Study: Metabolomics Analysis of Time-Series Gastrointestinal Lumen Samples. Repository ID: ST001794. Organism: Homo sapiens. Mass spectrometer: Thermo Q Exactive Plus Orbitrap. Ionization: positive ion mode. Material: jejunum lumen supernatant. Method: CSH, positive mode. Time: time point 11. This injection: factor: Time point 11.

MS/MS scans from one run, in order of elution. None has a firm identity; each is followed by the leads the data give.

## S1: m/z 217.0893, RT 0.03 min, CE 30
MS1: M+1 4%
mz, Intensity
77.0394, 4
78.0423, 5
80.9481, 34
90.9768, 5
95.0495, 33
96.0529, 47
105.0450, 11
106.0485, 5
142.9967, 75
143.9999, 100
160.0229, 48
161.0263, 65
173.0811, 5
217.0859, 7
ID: Losses from the precursor: C4H8 to 161.0263. Small ions: 95.0495 C6H7O+. No formula scored well. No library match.

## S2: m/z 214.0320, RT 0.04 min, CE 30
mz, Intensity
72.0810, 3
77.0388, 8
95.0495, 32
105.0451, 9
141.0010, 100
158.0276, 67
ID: No formula scored well. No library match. The spectrum may be mixed.

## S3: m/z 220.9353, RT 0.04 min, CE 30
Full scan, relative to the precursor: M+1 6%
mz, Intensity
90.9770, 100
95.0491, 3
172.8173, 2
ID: Likely inorganic or metal-containing ion. Estimated probability 0.65.

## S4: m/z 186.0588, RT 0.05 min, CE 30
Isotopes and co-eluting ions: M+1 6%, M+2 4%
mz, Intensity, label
93.0574, 1, C6H7N+•
106.0655, 5, C7H8N+ (loss of CH4O2S)
168.0482, 2, C8H10NOS+ (loss of H2O)
186.0588, 100, C8H12NO2S+ (precursor)
ID: Ion formula probably C8H12NO2S+. This spectrum alone may not be enough to confirm it. Estimated probability 0.73.

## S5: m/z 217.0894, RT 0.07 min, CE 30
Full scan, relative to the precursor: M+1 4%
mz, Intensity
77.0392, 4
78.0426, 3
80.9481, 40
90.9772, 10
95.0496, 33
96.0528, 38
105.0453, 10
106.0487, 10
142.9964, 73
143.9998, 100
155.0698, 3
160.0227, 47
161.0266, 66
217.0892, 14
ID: Losses from the precursor: C4H8 to 161.0266. Small ions: 95.0496 C6H7O+. No formula scored well. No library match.

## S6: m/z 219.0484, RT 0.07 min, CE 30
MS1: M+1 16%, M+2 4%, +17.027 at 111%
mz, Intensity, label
77.0389, 9, C6H5+ phenyl
82.9451, 11, 
87.8780, 2, 
89.0601, 4, 
90.9768, 2, 
95.0496, 66, C6H7O+ (loss of C6H4OS)
105.0453, 20, 
127.0771, 2, 
141.0010, 92, C6H5O2S+ (loss of C6H6)
183.2210, 2, 
203.9912, 2, 
219.0484, 100, C12H11O2S+ (precursor)
ID: Likely Diphenylsulfone, O=S(=O)(c1ccccc1)c1ccccc1 (C12H10O2S, [M+H]+). Estimated probability 0.88.
Chance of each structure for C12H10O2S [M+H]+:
  88% Diphenylsulfone, O=S(=O)(c1ccccc1)c1ccccc1
  12% not listed

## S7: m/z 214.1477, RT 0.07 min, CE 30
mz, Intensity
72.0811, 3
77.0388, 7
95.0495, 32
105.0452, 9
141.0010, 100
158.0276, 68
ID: No formula scored well. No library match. The spectrum may be mixed.

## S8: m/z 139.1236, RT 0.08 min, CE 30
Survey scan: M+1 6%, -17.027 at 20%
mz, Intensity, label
70.0655, 2, C4H8N+ (loss of C4H7N)
98.0968, 4, C6H12N+ (loss of C2H3N)
110.0603, 2, 
111.0920, 13, C6H11N2+ (loss of C2H4)
139.1236, 100, C8H15N2+ (precursor)
ID: Likely formula C8H14N2 ([M+H]+, ion C8H15N2+). Estimated probability 0.89.
Chance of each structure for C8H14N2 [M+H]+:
  7% 7-methyl-2,3,4,6,7,8-hexahydropyrrolo[1,2-a]pyrimidine, CC1CC2=NCCCN2C1
  4% 3,4,6,7,8,9-hexahydro-2H-pyrido[1,2-a]pyrimidine, C1CCN2CCCN=C2C1
  4% 3-ethyl-1,4,5-trimethyl-1H-pyrazole, CCc1nn(C)c(C)c1C
  85% not listed

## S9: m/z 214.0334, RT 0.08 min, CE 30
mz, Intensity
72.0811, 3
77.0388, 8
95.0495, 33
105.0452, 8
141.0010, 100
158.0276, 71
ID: No formula scored well. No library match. The spectrum may be mixed.

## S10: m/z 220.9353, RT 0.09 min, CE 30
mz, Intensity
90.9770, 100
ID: Likely inorganic or metal-containing ion. Estimated probability 0.65.

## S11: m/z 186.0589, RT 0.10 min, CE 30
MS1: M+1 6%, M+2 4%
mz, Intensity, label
93.0577, 1, C6H7N+•
106.0655, 6, C7H8N+ (loss of CH4O2S)
168.0482, 2, C8H10NOS+ (loss of H2O)
186.0589, 100, C8H12NO2S+ (precursor)
ID: Ion formula probably C8H12NO2S+. This spectrum alone may not be enough to confirm it. Estimated probability 0.74.

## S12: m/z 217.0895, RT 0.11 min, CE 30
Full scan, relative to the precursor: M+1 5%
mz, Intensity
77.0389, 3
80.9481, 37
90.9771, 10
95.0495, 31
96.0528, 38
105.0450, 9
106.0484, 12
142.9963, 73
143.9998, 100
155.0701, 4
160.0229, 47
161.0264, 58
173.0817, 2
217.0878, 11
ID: Losses from the precursor: C4H8 to 161.0264. Small ions: 95.0495 C6H7O+. No formula scored well. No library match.

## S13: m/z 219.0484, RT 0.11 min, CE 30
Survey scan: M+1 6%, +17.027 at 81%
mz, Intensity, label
77.0391, 4, C6H5+ phenyl
82.9451, 13, 
89.0600, 4, 
95.0495, 66, C6H7O+ (loss of C6H4OS)
105.0451, 19, 
141.0010, 94, C6H5O2S+ (loss of C6H6)
219.0483, 100, C12H11O2S+ (precursor)
ID: Likely Diphenylsulfone, O=S(=O)(c1ccccc1)c1ccccc1 (C12H10O2S, [M+H]+). Class: Benzene and substituted derivatives. Estimated probability 0.89.
Chance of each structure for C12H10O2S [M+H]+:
  89% Diphenylsulfone, O=S(=O)(c1ccccc1)c1ccccc1
  11% not listed

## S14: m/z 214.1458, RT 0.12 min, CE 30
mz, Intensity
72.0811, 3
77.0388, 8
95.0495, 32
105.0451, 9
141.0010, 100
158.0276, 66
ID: Small ions: 95.0495 C6H7O+. No formula scored well. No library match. The spectrum may be mixed.

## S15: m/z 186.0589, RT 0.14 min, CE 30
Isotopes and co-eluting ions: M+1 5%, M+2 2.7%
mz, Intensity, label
93.0576, 1, C6H7N+•
106.0656, 6, C7H8N+ (loss of CH4O2S)
168.0483, 2, C8H10NOS+ (loss of H2O)
186.0589, 100, C8H12NO2S+ (precursor)
ID: Ion formula probably C8H12NO2S+. This spectrum alone may not be enough to confirm it. Estimated probability 0.83.

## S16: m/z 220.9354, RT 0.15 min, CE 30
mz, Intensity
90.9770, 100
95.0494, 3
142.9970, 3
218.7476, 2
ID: Likely inorganic or metal-containing ion. Estimated probability 0.65.

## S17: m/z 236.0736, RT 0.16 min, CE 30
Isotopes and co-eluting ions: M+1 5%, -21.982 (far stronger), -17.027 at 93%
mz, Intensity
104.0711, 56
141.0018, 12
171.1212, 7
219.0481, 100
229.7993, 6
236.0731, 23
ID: Losses from the precursor: NH3 to 219.0481. Small ions: 104.0711 C4H10NO2+. No formula scored well. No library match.

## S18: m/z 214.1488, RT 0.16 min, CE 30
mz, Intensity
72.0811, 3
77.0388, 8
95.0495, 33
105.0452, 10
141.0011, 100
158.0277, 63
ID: No formula scored well. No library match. The spectrum may be mixed.

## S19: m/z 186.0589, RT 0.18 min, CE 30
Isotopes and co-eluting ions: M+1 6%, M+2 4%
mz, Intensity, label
93.0576, 1, C6H7N+•
106.0655, 6, C7H8N+ (loss of CH4O2S)
168.0484, 2, C8H10NOS+ (loss of H2O)
186.0588, 100, C8H12NO2S+ (precursor)
ID: Ion formula probably C8H12NO2S+. This spectrum alone may not be enough to confirm it. Estimated probability 0.81.

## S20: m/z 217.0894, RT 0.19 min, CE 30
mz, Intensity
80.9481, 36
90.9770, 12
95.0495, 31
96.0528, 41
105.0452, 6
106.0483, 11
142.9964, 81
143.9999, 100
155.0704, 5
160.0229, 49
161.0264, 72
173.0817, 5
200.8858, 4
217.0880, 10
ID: Losses from the precursor: C4H8 to 161.0264. Small ions: 95.0495 C6H7O+. No formula scored well. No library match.

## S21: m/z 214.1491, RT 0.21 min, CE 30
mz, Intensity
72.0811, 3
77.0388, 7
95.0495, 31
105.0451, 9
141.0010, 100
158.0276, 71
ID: No formula scored well. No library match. The spectrum may be mixed.

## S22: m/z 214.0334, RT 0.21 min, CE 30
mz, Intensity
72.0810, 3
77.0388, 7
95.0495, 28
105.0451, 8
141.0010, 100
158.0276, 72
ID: No formula scored well. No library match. The spectrum may be mixed.

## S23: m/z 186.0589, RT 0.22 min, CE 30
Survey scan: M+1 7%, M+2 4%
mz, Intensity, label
93.0577, 1, C6H7N+•
106.0654, 6, C7H8N+ (loss of CH4O2S)
168.0483, 2, C8H10NOS+ (loss of H2O)
186.0588, 100, C8H12NO2S+ (precursor)
ID: Ion formula probably C8H12NO2S+. This spectrum alone may not be enough to confirm it. Estimated probability 0.73.

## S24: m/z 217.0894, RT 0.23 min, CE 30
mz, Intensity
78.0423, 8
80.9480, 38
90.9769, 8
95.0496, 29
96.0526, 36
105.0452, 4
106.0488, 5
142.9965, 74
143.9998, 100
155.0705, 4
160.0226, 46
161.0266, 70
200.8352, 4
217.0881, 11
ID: Losses from the precursor: C4H8 to 161.0266. Small ions: 95.0496 C6H7O+. No formula scored well. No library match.

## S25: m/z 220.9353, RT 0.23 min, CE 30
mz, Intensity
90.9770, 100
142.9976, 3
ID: Likely inorganic or metal-containing ion. Estimated probability 0.65.

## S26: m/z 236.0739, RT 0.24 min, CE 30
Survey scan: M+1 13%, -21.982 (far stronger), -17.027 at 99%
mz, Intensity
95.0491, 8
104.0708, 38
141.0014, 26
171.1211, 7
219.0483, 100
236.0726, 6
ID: Losses from the precursor: NH3 to 219.0483. Small ions: 104.0708 C4H10NO2+, 95.0491 C6H7O+. No formula scored well. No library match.

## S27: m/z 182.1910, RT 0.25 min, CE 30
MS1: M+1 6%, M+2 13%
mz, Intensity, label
70.9856, 1, 
83.0857, 5, C6H11+ (loss of C6H13N)
100.1123, 9, C6H14N+ (loss of C6H10)
118.1182, 1, 
122.0677, 1, 
139.1236, 4, 
150.9974, 1, 
182.1911, 100, C12H24N+ (precursor)
ID: The ion is C12H24N+. A better scan would help confirm this. Estimated probability 0.98.

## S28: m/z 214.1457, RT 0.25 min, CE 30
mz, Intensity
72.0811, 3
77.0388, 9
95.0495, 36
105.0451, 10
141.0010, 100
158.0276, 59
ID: Small ions: 95.0495 C6H7O+. No formula scored well. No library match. The spectrum may be mixed.

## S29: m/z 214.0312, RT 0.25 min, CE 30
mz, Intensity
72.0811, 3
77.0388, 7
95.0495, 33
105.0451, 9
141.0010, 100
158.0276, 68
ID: No formula scored well. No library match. The spectrum may be mixed.
